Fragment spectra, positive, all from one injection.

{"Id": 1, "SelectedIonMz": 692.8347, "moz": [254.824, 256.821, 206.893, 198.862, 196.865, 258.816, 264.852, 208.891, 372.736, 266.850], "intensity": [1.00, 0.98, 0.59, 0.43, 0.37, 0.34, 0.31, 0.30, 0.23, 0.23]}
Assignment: Likely inorganic or metal-containing ion. Observed at 0.2 min.

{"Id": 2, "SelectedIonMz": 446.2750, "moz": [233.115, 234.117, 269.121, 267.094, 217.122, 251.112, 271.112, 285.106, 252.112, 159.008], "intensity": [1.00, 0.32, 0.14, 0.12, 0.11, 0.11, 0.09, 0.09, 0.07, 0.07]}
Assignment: Tentative composition C22H40NO8+. Much of the strong signal is not assigned to this ion. Observed at 0.5 min.

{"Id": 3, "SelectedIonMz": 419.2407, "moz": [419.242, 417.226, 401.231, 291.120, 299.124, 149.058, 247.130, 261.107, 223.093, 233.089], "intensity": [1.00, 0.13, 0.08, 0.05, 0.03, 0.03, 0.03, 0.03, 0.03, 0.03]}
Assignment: Tentative composition C22H36NaO6+. Observed at 1.0 min.

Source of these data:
Instrument: maXis
Method: LC-MS/MS, maXis Q-ToF, positive mode
Run type: standard
Material: synthetic acyl ester mixture with fatty acid C22:4
Data set: Synthetic mixtures of acyl esters
MassIVE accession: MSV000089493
